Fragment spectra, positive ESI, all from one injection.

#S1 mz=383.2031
207.062 <1>
267.119 <6> C12H20NaO5+ (loss of C6H12O2)
268.122 <1>
281.134 <4> C13H22NaO5+ (loss of C5H10O2)
327.140 <14> C14H24NaO7+ (loss of C4H8)
328.143 <2>
347.219 <1>
383.202 <100> C18H32NaO7+ (precursor)
ID: Likely Tributyl citrate, CCCCOC(=O)CC(O)(CC(=O)OCCCC)C(=O)OCCCC (C18H32O7, [M+Na]+). Class: Carboxylic acids and derivatives. (p = 0.86). Elutes at 9.7 min.
Candidates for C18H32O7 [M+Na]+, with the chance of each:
Tributyl citrate, CCCCOC(=O)CC(O)(CC(=O)OCCCC)C(=O)OCCCC, p=86%
tris(2-methylpropyl) 2-hydroxypropane-1,2,3-tricarboxylate, CC(C)COC(=O)CC(O)(CC(=O)OCC(C)C)C(=O)OCC(C)C, p=6%
something else, p=8%

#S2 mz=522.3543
72.080 <6> C4H10N+
160.096 <7> C7H14NO3+
331.238 <8> C19H36ClO2+ (loss of C8H17NO4)
486.376 <100> C27H52NO6+ (loss of HCl)
487.380 <28>
522.353 <95> C27H53ClNO6+ (precursor)
ID: Ion formula probably C27H53ClNO6+. A better scan would help confirm this. (p = 0.83). Elutes at 9.7 min.

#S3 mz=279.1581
81.069 <4>
95.085 <5> C7H11+ (loss of C9H12O4)
109.100 <8> C8H13+ (loss of C8H10O4)
121.101 <5> C9H13+ (loss of C7H10O4)
123.116 <4>
135.116 <4>
149.022 <100> C8H5O3+ (loss of C8H18O)
159.080 <4> C11H11O+ (loss of C5H12O3)
191.106 <4>
223.111 <4>
237.127 <4>
247.167 <6>
251.143 <6>
261.218 <6>
ID: Likely formula C16H22O4 ([M+H]+, ion C16H23O4+). Class: Benzene and substituted derivatives. (p = 0.85). Elutes at 9.7 min.
Candidates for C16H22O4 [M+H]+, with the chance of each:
Dibutyl phthalate, CCCCOC(=O)c1ccccc1C(=O)OCCCC, p=27%
Diisobutyl phthalate, CC(C)COC(=O)c1ccccc1C(=O)OCC(C)C, p=8%
MEHP, CCCCC(CC)COC(=O)c1ccccc1C(=O)O, p=6%
Octyl hydrogen phthalate, CCCCCCCCOC(=O)c1ccccc1C(=O)O, p=5%
something else, p=54%

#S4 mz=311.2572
69.069 <14> C5H9+
71.085 <7> C5H11+
81.069 <5> C6H9+
83.085 <25> C6H11+
85.101 <5> C6H13+
95.085 <6> C7H11+
97.100 <28> C7H13+
107.085 <4> C8H11+
109.101 <4> C8H13+
111.116 <11> C8H15+
121.100 <8> C9H13+ (loss of C10H22O3)
135.116 <7> C10H15+ (loss of C9H20O3)
149.132 <4> C11H17+ (loss of C8H18O3)
311.257 <100> C19H35O3+ (precursor)
ID: Likely formula C19H36O4 ([M+H-H2O]+, ion C19H35O3+). Class: Glycerolipids. (p = 0.87). Elutes at 9.8 min.

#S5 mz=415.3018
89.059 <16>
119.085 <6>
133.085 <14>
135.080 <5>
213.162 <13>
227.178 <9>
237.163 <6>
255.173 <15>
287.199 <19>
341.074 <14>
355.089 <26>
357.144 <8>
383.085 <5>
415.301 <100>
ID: Ion formula C21H44NaO6+; adduct and structure open. Another ion of the same compound would help confirm this. Elutes at 9.8 min.

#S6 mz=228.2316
88.075 <1> C4H10NO+ (loss of C10H20)
102.090 <1> C5H12NO+ (loss of C9H18)
175.148 <1>
228.231 <100> C14H30NO+ (precursor)
ID: Likely formula C14H29NO ([M+H]+, ion C14H30NO+). (p = 0.86). Elutes at 9.9 min.
Candidates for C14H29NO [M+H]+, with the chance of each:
Tetradecanamide, CCCCCCCCCCCCCC(N)=O, p=43%
N-decylbutanamide, CCCCCCCCCCNC(=O)CCC, p=6%
CC(=O)NCCCCCCCCCC(C)C (in silico), p=4%
N-methyltridecanamide, CCCCCCCCCCCCC(=O)NC, p=4%
something else, p=43%

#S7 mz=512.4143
57.069 <8> C4H9+
71.085 <16> C5H11+
73.064 <4>
85.100 <18> C6H13+
89.059 <100> C4H9O2+
97.100 <4> C7H13+
99.116 <4>
107.069 <4> C4H11O3+
117.090 <7> C6H13O2+
130.085 <3>
133.085 <90> C6H13O3+
177.111 <25> C8H17O4+
257.246 <4> C16H33O2+
327.200 <5> C14H31O8+ (loss of C12H27N)
ID: [M+NH4]+ of C26H54O8; a weak lead is Dodecylheptaglycol, CCCCCCCCCCCCOCCOCCOCCOCCOCCOCCOCCO or something close to it. Class: Organooxygen compounds. (p = 0.69). Elutes at 10.1 min.
Candidates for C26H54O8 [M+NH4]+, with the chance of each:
Dodecylheptaglycol, CCCCCCCCCCCCOCCOCCOCCOCCOCCOCCOCCO, p=69%
something else, p=31%

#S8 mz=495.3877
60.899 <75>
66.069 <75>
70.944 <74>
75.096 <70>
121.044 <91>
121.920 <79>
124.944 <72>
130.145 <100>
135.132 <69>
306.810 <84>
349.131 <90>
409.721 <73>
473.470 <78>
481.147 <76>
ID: Ion formula probably C26H55O8+. A better scan would help confirm this. Elutes at 10.1 min.

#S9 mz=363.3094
57.069 <10> C4H9+
71.085 <19> C5H11+
85.100 <18> C6H13+
89.059 <100>
107.069 <9> C4H11O3+
130.086 <3>
133.085 <55>
151.095 <10> C6H15O4+
177.111 <7>
195.121 <21> C8H19O5+ (loss of C12H24)
345.241 <9>
ID: [M+H]+ of C20H42O5; a weak lead is 3,6,9,12-Tetraoxatetracosan-1-ol, CCCCCCCCCCCCOCCOCCOCCOCCO or something close to it. Class: Organooxygen compounds. (p = 0.66). Elutes at 10.2 min.
Candidates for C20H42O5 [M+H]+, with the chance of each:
3,6,9,12-Tetraoxatetracosan-1-ol, CCCCCCCCCCCCOCCOCCOCCOCCO, p=66%
something else, p=34%

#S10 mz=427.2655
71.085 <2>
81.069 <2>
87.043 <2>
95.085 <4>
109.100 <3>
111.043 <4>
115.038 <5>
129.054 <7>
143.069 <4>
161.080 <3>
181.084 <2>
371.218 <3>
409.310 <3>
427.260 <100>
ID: Small ions: 161.080 C7H13O4+, 143.069 C7H11O3+, 129.054 C6H9O3+, 115.038 C5H7O3+, 111.043 C6H7O2+, 109.100 C8H13+, 95.085 C7H11+, 87.043 C4H7O2+, 81.069 C6H9+, 71.085 C5H11+. Tentative formulas, best first: C21H40NaO7+ 0.17. Elutes at 10.3 min.

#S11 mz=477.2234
69.069 <3> C5H9+
91.054 <2>
111.116 <17> C8H15+
171.004 <3>
279.061 <70> C15H12NaO4+ (loss of C12H22O2)
280.065 <11>
389.171 <17> C23H26NaO4+ (loss of C4H8O2)
390.174 <4>
477.222 <100> C27H34NaO6+ (precursor)
ID: [M+Na]+ of C27H34O6; a weak lead is CC(C)C(=O)OCC(C)(C)C(OC(=O)c1ccccc1C(=O)OCc1ccccc1)C(C)C or something close to it. Class: Benzene and substituted derivatives. (p = 0.56). Elutes at 10.4 min.
Candidates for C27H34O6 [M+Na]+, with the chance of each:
CC(C)C(=O)OCC(C)(C)C(OC(=O)c1ccccc1C(=O)OCc1ccccc1)C(C)C, p=56%
CCCC(=O)OCC(C)(C)C(OC(=O)c1ccccc1C(=O)OCc1ccccc1)C(C)C, p=8%
CC(C)C(=O)OC(C(C)C)C(C)(C)COC(=O)c1ccccc1C(=O)OCc1ccccc1 (in silico), p=3%
something else, p=33%

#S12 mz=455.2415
81.069 <43> C6H9+
83.085 <41> C6H11+
95.085 <50> C7H11+
97.100 <78> C7H13+
107.085 <42> C8H11+
109.100 <77> C8H13+
111.043 <50> C6H7O2+
123.116 <49> C9H15+
125.095 <58> C8H13O+
133.100 <44> C10H13+
137.132 <56> C10H17+
352.355 <100>
437.298 <38>
437.349 <62>
ID: Ion formula probably C27H35O6+. A better scan would help confirm this. (p = 0.82). Elutes at 10.4 min.

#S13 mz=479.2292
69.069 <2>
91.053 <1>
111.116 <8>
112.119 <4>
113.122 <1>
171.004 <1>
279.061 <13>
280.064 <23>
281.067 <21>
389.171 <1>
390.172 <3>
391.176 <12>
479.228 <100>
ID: Ion formula probably C27H34NaO6+. What was isolated is the M+2 isotope of that ion. Elutes at 10.4 min.

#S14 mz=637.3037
147.116 <7> C11H15+
239.046 <11> C11H12O4P+
283.262 <5>
295.107 <6> C15H20O4P+
337.022 <40> C11H15O8P2+
338.025 <9>
393.084 <60> C15H23O8P2+
394.088 <18>
469.114 <14> C21H27O8P2+ (loss of C12H24)
470.118 <9>
525.177 <79> C25H35O8P2+ (loss of C8H16)
526.180 <46>
581.239 <100> C29H43O8P2+ (loss of C4H8)
582.243 <81>
ID: Ion formula probably C33H51O8P2+. (p = 0.58). Elutes at 10.5 min.
Candidates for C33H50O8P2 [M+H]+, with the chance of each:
CC(C)(C)c1ccc(OP2(=O)OCC3(CO2)COP(=O)(Oc2ccc(C(C)(C)C)cc2C(C)(C)C)OC3)c(C(C)(C)C)c1, p=47%
something else, p=53%

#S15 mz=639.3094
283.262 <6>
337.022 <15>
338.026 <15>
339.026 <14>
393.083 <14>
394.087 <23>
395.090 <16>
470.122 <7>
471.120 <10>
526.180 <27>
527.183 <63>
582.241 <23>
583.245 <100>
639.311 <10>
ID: Ion formula probably C33H51O8P2+. What was isolated is the M+2 isotope of that ion. Elutes at 10.5 min.

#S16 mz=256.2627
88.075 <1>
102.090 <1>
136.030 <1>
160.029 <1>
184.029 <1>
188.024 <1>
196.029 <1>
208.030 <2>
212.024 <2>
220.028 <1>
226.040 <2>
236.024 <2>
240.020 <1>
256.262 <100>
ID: Ion formula probably C16H34NO+. A better scan would help confirm this. Elutes at 10.5 min.

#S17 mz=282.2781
83.085 <14> C6H11+ (loss of C12H25NO)
95.085 <11> C7H11+ (loss of C11H25NO)
97.100 <19> C7H13+ (loss of C11H23NO)
109.100 <9> C8H13+ (loss of C10H23NO)
111.116 <11> C8H15+ (loss of C10H21NO)
114.091 <12> C6H12NO+ (loss of C12H24)
121.100 <8> C9H13+ (loss of C9H23NO)
128.106 <10> C7H14NO+ (loss of C11H22)
135.116 <14> C10H15+ (loss of C8H21NO)
149.132 <13> C11H17+ (loss of C7H19NO)
163.147 <8>
247.241 <40> C18H31+ (loss of H2O + NH3)
265.251 <32> C18H33O+ (loss of NH3)
282.277 <100> C18H36NO+ (precursor)
ID: Tentatively the lipid FA 18:1 amide (C18H35NO, [M+H]+). (p = 0.52). Elutes at 10.6 min.

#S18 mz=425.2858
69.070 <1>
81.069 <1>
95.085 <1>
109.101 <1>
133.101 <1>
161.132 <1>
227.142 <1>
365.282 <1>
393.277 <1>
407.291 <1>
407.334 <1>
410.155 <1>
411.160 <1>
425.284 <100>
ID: Ion formula probably C22H42NaO6+. A better scan would help confirm this. Elutes at 10.6 min.

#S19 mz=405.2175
71.085 <7> C5H11+
265.061 <79> C13H14O4P+ (loss of C10H20)
266.064 <4>
335.139 <100> C18H24O4P+ (loss of C5H10)
336.142 <8>
405.217 <36> C23H34O4P+ (precursor)
ID: Likely formula C23H33O4P ([M+H]+, ion C23H34O4P+). Class: Organic phosphoric acids and derivatives. (p = 0.87). Elutes at 10.6 min.
Candidates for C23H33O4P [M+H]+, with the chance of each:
CCC(C)(C)c1ccc(OP(=O)(OC)Oc2ccc(C(C)(C)CC)cc2)cc1 (in silico), p=17%
something else, p=83%

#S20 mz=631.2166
499.214 <1>
523.173 <2>
525.191 <2>
526.197 <4> C35H28NO4+ (loss of CH3N3O3)
527.204 <11>
528.211 <3> C33H28N4O3+•
531.202 <1>
539.165 <2>
540.174 <1> C30H26N3O7+ (loss of C6H5N)
544.206 <3> C33H28N4O4+•
555.198 <18> C34H27N4O4+ (loss of C2H4O3)
571.193 <18> C34H27N4O5+ (loss of C2H4O2)
587.224 <19> C35H31N4O5+ (loss of CO2)
631.214 <100> C36H31N4O7+ (precursor)
ID: Likely formula C36H30N4O7 ([M+H]+, ion C36H31N4O7+). (p = 0.81). Elutes at 10.6 min.
Candidates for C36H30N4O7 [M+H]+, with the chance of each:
C=CC1=C(C(=O)OC)c2cc3[nH]c(cc4nc(c5c6[nH]c(cc1n2)c(C)c6C(=O)C5C(=O)OC)C(C=CC(=O)O)=C4C)c(C)c3C=C, p=22%
something else, p=78%

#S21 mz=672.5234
57.069 <6> C4H9+
71.085 <17> C5H11+
73.064 <5> C4H9O+
85.100 <15> C6H13+
87.043 <8> C4H7O2+
89.059 <100> C4H9O2+
97.100 <5> C7H13+
107.069 <4> C4H11O3+
111.116 <4>
117.090 <8> C6H13O2+
130.085 <4>
131.069 <3>
133.085 <83> C6H13O3+
177.111 <21> C8H17O4+
ID: [M+NH4]+ of C34H70O11; a weak lead is CCCCCCCCCCCCCCOCCOCCOCCOCCOCCOCCOCCOCCOCCOCCO or something close to it. Class: Organooxygen compounds. (p = 0.53). Elutes at 10.6 min.
Candidates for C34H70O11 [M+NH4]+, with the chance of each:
CCCCCCCCCCCCCCOCCOCCOCCOCCOCCOCCOCCOCCOCCOCCO, p=44%
something else, p=56%

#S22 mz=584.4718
57.069 <8> C4H9+
71.085 <17> C5H11+
73.064 <4> C4H9O+
85.100 <17> C6H13+
87.043 <5> C4H7O2+
89.059 <100> C4H9O2+
97.100 <6> C7H13+
107.069 <5> C4H11O3+
111.116 <4>
117.090 <6> C6H13O2+
130.085 <4>
133.085 <85> C6H13O3+
177.111 <21> C8H17O4+
ID: [M+NH4]+ of C30H62O9; a weak lead is CCCCCCCCCCCCCCOCCOCCOCCOCCOCCOCCOCCOCCO or something close to it. Class: Organooxygen compounds. (p = 0.57). Elutes at 10.7 min.
Candidates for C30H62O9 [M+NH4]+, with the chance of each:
CCCCCCCCCCCCCCOCCOCCOCCOCCOCCOCCOCCOCCO, p=57%
something else, p=43%

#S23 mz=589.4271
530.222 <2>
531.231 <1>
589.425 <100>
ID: Ion formula C30H62NaO9+; adduct and structure open. Another ion of the same compound would help confirm this. Elutes at 10.7 min.

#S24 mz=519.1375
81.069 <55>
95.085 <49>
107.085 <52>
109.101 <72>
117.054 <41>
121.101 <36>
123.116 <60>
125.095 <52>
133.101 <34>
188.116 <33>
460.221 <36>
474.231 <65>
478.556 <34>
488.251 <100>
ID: Likely siloxane background ion. A better scan would help confirm this. (p = 0.93). Elutes at 10.7 min.

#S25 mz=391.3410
57.069 <9> C4H9+
71.085 <20> C5H11+
83.085 <3>
85.101 <18> C6H13+
89.059 <100>
90.062 <7>
97.101 <3>
107.070 <9> C4H11O3+
130.085 <4>
133.085 <57>
134.088 <5>
151.096 <10> C6H15O4+
177.111 <8>
195.122 <19> C8H19O5+ (loss of C14H28)
ID: [M+H]+ of C22H46O5; a weak lead is 2-[2-[2-(2-tetradecoxyethoxy)ethoxy]ethoxy]ethanol, CCCCCCCCCCCCCCOCCOCCOCCOCCO or something close to it. Class: Organooxygen compounds. (p = 0.64). Elutes at 10.7 min.
Candidates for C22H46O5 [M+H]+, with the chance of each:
2-[2-[2-(2-tetradecoxyethoxy)ethoxy]ethoxy]ethanol, CCCCCCCCCCCCCCOCCOCCOCCOCCO, p=64%
something else, p=36%

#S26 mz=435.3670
57.070 <9> C4H9+
71.085 <21> C5H11+
83.085 <6> C6H11+
85.101 <16> C6H13+
89.059 <100>
97.100 <6> C7H13+
109.100 <5> C8H13+
133.065 <6>
133.085 <64>
177.112 <7>
225.126 <6>
239.147 <9> C10H23O6+ (loss of C14H28)
347.221 <9>
417.273 <9>
ID: [M+H]+ of C24H50O6; a weak lead is CCCCCCCCCCCCCCOCCOCCOCCOCCOCCO or something close to it. Class: Organooxygen compounds. (p = 0.52). Elutes at 10.7 min.
Candidates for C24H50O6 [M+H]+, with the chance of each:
CCCCCCCCCCCCCCOCCOCCOCCOCCOCCO, p=52%
something else, p=48%

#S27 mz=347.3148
57.069 <9> C4H9+
71.085 <21> C5H11+
85.101 <18> C6H13+
89.059 <100>
97.100 <3>
107.070 <8> C4H11O3+
130.085 <4>
133.085 <23>
151.096 <36> C6H15O4+ (loss of C14H28)
ID: Likely 2-[2-(2-tetradecoxyethoxy)ethoxy]ethanol, CCCCCCCCCCCCCCOCCOCCOCCO or a close isomer (C20H42O4, [M+H]+). Class: Organooxygen compounds. (p = 0.71). Elutes at 10.7 min.
Candidates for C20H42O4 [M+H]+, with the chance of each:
2-[2-(2-tetradecoxyethoxy)ethoxy]ethanol, CCCCCCCCCCCCCCOCCOCCOCCO, p=71%
something else, p=29%

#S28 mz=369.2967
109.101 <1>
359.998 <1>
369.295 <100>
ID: Ion formula C20H42NaO4+; adduct and structure open. Another ion of the same compound would help confirm this. Elutes at 10.7 min.

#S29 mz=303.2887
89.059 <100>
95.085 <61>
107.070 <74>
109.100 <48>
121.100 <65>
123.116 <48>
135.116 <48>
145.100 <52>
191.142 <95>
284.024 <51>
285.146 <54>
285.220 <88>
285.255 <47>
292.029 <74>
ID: Ion formula C18H39O3+; adduct and structure open. A better scan would help confirm this. Elutes at 10.8 min.

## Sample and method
Source given for the study: environmental samples
MS platform: LTQ Orbitrap Elite
Sample: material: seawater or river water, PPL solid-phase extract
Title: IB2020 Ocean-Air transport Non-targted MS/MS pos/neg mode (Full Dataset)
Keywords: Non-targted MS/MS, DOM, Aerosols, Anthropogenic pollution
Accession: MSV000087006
